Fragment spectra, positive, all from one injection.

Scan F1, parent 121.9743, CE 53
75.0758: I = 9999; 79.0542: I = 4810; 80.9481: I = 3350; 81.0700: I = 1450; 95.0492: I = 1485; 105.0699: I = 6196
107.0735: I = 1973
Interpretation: No confident formula. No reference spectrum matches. The spectrum may be mixed. It comes off at 1.4 min.

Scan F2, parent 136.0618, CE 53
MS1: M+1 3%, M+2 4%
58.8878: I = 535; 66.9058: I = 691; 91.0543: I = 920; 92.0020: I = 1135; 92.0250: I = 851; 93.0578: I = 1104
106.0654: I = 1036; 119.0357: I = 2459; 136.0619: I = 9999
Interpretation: Ion formula probably C5H6N5+. It comes off at 1.1 min.

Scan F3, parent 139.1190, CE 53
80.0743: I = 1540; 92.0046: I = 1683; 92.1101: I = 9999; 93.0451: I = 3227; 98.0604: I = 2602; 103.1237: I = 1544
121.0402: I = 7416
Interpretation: No confident formula. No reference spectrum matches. It comes off at 1.3 min.

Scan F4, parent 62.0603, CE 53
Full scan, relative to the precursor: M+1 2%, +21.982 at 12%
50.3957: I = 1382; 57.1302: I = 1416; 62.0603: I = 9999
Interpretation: Composition C2H8NO+; not identified further. May be an in-source fragment. It comes off at 1.3 min.

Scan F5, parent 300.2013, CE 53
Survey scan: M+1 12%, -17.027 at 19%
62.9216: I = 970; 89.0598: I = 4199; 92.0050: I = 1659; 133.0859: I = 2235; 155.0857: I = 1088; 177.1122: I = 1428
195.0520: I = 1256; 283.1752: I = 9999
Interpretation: [M+NH4]+ of C12H26O7; probably Hexaethylene glycol, OCCOCCOCCOCCOCCOCCO or a near isomer. Class: Organooxygen compounds. Confidence 0.79. It comes off at 1.1 min.
Peaks: 283.1752 C12H27O7+ loss of NH3; 133.0859 C6H13O3+; 89.0598 C4H9O2+
Structure candidates for C12H26O7 [M+NH4]+, most likely first: Hexaethylene glycol, OCCOCCOCCOCCOCCOCCO: 46%; something else: 54%

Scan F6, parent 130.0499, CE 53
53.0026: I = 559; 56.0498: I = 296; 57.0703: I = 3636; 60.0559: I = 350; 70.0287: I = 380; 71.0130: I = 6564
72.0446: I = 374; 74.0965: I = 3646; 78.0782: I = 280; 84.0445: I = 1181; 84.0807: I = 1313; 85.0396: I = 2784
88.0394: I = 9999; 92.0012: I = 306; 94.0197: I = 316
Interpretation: Ion C5H8NO3+, likely [M+H]+ of C5H7NO3; structure open. Confidence 0.87. The spectrum may be mixed. It comes off at 1.0 min.
Peaks: 88.0394 C3H6NO2+ loss of C2H2O; 84.0445 C4H6NO+ loss of CH2O2; 71.0130 C3H3O2+ loss of C2H5NO; 53.0026 C3HO+ loss of C2H7NO2

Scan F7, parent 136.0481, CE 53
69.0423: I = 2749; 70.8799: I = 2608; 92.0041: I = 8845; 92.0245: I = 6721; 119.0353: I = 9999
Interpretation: Composition C4H7N3NaO+; not identified further. Another ion of the same compound would help confirm this. The spectrum may be mixed. It comes off at 1.4 min.

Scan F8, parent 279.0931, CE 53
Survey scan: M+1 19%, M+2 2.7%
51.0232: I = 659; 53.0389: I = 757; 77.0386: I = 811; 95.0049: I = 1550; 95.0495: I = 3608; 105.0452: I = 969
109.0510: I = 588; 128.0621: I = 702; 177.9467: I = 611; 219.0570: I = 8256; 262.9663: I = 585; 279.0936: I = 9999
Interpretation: Ion formula probably C18H16OP+. It comes off at 1.0 min.

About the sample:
MS platform: Thermo Q Exactive Orbitrap
Sample: run type: blank
Data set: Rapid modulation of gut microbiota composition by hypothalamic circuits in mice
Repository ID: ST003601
